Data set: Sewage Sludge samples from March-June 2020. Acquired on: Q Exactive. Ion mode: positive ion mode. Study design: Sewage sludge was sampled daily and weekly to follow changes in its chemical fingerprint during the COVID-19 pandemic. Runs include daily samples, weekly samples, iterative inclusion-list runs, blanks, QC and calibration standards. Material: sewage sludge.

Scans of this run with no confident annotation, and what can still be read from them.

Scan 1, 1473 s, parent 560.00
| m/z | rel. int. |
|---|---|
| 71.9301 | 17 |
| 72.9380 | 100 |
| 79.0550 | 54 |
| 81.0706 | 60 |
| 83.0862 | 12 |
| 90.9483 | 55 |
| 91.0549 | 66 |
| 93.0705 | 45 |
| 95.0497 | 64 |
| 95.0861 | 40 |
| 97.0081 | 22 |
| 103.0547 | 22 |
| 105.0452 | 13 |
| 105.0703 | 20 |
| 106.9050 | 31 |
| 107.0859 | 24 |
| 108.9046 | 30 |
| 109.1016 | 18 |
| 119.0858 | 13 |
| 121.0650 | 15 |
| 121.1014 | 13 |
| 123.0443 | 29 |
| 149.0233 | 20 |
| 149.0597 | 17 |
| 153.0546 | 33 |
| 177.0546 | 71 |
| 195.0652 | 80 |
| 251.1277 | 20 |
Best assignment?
Reads as inorganic or metal-containing ion. This scan alone may not settle the call. Confidence 0.78.

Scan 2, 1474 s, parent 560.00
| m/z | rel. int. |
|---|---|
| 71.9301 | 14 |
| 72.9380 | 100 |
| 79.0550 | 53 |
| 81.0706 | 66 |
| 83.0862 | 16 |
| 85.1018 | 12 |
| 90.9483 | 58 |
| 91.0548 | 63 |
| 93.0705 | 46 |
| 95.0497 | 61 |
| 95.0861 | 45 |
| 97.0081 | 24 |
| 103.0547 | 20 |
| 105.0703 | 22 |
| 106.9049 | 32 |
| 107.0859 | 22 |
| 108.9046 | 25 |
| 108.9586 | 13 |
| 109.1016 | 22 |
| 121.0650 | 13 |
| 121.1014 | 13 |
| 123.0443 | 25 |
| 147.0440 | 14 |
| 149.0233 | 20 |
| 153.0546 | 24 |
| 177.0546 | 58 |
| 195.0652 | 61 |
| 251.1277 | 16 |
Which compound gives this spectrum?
Reads as inorganic or metal-containing ion. This scan alone may not settle the call. Confidence 0.78.

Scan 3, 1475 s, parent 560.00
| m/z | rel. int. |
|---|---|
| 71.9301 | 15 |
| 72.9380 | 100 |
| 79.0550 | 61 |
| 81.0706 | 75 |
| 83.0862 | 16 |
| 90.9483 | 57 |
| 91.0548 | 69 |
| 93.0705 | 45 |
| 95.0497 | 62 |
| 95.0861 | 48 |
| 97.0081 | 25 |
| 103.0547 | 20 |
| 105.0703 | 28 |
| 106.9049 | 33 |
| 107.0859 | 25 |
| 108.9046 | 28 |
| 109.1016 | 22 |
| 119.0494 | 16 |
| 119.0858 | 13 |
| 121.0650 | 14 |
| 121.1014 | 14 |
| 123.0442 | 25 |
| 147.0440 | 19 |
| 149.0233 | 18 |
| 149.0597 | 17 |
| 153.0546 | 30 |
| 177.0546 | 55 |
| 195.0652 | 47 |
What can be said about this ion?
Reads as inorganic or metal-containing ion. This scan alone may not settle the call. Confidence 0.78.
